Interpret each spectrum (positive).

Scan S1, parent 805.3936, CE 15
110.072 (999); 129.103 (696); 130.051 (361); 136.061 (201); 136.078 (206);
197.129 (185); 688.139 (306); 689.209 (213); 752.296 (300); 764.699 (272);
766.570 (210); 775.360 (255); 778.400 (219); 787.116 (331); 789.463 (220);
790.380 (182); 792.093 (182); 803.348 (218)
Fragments with one fitting formula: 130.051 C5H8NO3+, 129.103 C6H13N2O+. The spectrum may be mixed. It comes off at 13.7 min.

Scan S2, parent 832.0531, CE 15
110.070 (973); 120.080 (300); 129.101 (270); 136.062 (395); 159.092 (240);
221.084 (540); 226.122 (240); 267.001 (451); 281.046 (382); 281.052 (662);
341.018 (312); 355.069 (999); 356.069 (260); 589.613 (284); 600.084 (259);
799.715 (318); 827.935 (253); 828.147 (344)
Fragments with one fitting formula: 159.092 C10H11N2+, 120.080 C8H10N+. Commonly read as 159.092 (tryptophan immonium), 120.080 (phenylalanine immonium), though other structures fit. The spectrum may be mixed. It comes off at 13.7 min.

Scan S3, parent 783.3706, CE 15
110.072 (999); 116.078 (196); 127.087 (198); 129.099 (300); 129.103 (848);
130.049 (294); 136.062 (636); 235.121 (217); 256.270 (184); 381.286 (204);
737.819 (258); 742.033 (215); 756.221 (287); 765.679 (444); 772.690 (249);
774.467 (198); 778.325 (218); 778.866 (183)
Fragments with one fitting formula: 129.103 C6H13N2O+, 127.087 C6H11N2O+. The spectrum may be mixed. It comes off at 13.7 min.

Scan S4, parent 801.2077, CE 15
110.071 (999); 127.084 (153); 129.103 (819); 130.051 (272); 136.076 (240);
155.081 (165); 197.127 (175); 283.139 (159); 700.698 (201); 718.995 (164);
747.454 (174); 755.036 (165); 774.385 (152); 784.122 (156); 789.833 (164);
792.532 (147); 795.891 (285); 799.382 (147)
Fragments with one fitting formula: 130.051 C5H8NO3+, 129.103 C6H13N2O+, 110.071 C5H8N3+. Commonly read as 110.071 (histidine immonium), though other structures fit. The spectrum may be mixed. It comes off at 13.8 min.

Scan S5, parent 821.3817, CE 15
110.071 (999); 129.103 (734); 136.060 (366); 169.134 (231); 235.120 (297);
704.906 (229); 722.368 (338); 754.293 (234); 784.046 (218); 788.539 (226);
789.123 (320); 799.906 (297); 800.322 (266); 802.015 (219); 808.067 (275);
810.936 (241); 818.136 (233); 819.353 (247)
Fragments with one fitting formula: 169.134 C9H17N2O+, 110.071 C5H8N3+. Commonly read as 110.071 (histidine immonium), though other structures fit. The spectrum may be mixed. It comes off at 13.8 min.

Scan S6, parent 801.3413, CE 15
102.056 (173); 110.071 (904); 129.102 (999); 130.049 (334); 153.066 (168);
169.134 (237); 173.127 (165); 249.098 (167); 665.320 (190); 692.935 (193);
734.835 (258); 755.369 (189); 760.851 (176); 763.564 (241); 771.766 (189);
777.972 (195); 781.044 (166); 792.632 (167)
Fragments with one fitting formula: 130.049 C5H8NO3+, 110.071 C5H8N3+, 102.056 C4H8NO2+. Commonly read as 110.071 (histidine immonium), though other structures fit. The spectrum may be mixed. It comes off at 13.8 min.

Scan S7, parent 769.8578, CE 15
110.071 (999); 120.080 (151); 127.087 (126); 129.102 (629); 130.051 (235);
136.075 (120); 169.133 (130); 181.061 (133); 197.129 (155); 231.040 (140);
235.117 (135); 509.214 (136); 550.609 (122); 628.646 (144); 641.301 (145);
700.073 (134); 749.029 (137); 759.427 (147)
Fragments with one fitting formula: 130.051 C5H8NO3+, 127.087 C6H11N2O+, 110.071 C5H8N3+. Commonly read as 110.071 (histidine immonium), though other structures fit. The spectrum may be mixed. It comes off at 13.8 min.

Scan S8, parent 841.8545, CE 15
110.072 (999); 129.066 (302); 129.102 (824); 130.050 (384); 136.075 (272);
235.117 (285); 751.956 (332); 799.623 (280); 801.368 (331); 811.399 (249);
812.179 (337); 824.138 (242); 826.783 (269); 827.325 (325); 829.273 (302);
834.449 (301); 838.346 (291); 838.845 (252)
Fragments with one fitting formula: 130.050 C5H8NO3+, 129.066 C5H9N2O2+. The spectrum may be mixed. It comes off at 13.8 min.

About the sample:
Mass spectrometer: Waters SYNAPT G2-S
